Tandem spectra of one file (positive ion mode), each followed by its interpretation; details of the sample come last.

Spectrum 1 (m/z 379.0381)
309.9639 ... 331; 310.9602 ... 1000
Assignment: Likely inorganic or metal-containing ion. This scan alone may not settle the call. (p = 0.78). RT = 7.2 min Energy setting: 35.

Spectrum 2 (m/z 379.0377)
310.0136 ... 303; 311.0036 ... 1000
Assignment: Likely inorganic or metal-containing ion. This scan alone may not settle the call. (p = 0.78). RT = 7.3 min Energy setting: 35.

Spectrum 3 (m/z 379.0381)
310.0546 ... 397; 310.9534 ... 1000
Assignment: Likely inorganic or metal-containing ion. This scan alone may not settle the call. (p = 0.78). RT = 7.2 min Energy setting: 35.

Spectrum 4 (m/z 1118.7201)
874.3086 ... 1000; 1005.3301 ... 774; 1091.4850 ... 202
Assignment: Best ion formula, uncertain: C60H96N9O11+. Another ion of the same compound would help confirm this. Much of the strong signal is not assigned to this ion. RT = 7.5 min Energy setting: 35.

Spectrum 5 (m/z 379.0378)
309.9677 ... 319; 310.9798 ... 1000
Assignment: Likely inorganic or metal-containing ion. This scan alone may not settle the call. (p = 0.78). RT = 7.1 min Energy setting: 35.

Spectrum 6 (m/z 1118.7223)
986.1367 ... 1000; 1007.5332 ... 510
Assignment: Best ion formula, uncertain: C60H96N9O11+. Another ion of the same compound would help confirm this. Much of the strong signal is not assigned to this ion. RT = 7.5 min Energy setting: 35.

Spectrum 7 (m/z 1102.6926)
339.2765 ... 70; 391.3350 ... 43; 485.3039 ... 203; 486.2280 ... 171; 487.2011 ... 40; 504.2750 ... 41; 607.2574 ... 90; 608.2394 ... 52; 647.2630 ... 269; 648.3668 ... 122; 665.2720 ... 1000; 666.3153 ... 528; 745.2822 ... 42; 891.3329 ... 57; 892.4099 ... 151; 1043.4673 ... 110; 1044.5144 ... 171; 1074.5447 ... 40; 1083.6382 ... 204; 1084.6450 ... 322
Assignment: Tentatively Aureobasidin A, CCC(C)C1NC(=O)C2CCCN2C(=O)C(Cc2ccccc2)N(C)C(=O)C(Cc2ccccc2)NC(=O)C(C(C)C)N(C)C(=O)C(C(C)CC)OC(=O)C(C(C)(C)O)N(C)C(=O)C(CC(C)C)NC(=O)C(C(C)C)N(C)C1=O or a related isomer (C60H92N8O11, [M+H]+). What was isolated is the M+1 isotope of that ion. (p = 0.51). RT = 7.6 min Energy setting: 35.

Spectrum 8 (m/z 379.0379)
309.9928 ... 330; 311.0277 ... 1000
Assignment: Likely inorganic or metal-containing ion. This scan alone may not settle the call. (p = 0.78). RT = 7.3 min Energy setting: 35.

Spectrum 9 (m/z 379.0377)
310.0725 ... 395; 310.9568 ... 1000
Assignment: Likely inorganic or metal-containing ion. This scan alone may not settle the call. (p = 0.78). RT = 7.4 min Energy setting: 35.

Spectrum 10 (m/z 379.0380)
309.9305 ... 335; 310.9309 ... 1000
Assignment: Likely inorganic or metal-containing ion. This scan alone may not settle the call. (p = 0.78). RT = 7.5 min Energy setting: 35.

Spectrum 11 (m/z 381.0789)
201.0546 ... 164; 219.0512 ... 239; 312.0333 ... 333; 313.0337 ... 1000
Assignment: Likely inorganic or metal-containing ion. This scan alone may not settle the call. (p = 0.78). RT = 6.6 min Energy setting: 35.

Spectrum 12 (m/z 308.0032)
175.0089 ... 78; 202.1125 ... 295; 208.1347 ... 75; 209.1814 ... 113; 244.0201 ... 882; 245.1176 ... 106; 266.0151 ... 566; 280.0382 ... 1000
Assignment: Likely inorganic or metal-containing ion. This scan alone may not settle the call. (p = 0.78). RT = 6.2 min Energy setting: 35.

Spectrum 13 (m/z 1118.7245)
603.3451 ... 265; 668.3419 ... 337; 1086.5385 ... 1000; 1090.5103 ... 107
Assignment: Best ion formula, uncertain: C60H96N9O11+. Another ion of the same compound would help confirm this. Much of the strong signal is not assigned to this ion. RT = 7.5 min Energy setting: 35.

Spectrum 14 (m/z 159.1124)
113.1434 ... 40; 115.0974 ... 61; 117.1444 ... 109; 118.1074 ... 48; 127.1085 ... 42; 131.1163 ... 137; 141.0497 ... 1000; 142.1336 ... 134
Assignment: Composition C7H15N2O2+; not identified further. This scan alone may not settle the call. Much of the strong signal is not assigned to this ion. RT = 7.2 min Energy setting: 35.

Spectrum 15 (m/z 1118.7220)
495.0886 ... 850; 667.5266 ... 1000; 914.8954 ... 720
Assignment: Tentatively Aureobasidin A, CCC(C)C1NC(=O)C2CCCN2C(=O)C(Cc2ccccc2)N(C)C(=O)C(Cc2ccccc2)NC(=O)C(C(C)C)N(C)C(=O)C(C(C)CC)OC(=O)C(C(C)(C)O)N(C)C(=O)C(CC(C)C)NC(=O)C(C(C)C)N(C)C1=O or a related isomer (C60H92N8O11, [M+NH4]+). Another ion of the same compound would help confirm this. (p = 0.51). RT = 7.6 min Energy setting: 35.

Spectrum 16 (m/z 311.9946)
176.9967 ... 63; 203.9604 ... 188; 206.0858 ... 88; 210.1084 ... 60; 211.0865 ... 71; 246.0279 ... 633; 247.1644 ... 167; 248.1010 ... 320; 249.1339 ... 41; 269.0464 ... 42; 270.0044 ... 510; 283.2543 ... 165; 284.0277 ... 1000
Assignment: Likely inorganic or metal-containing ion. This scan alone may not settle the call. (p = 0.78). RT = 6.1 min Energy setting: 35.

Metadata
Species named by the depositors: Brassica oleracea var. capitata
Mass spectrometer: LTQ-FT (Thermo Fisher Scientific)
Sample: tissue: leaf; cultivar: Teruyoshi; organism: Brassica oleracea var. capitata
Project: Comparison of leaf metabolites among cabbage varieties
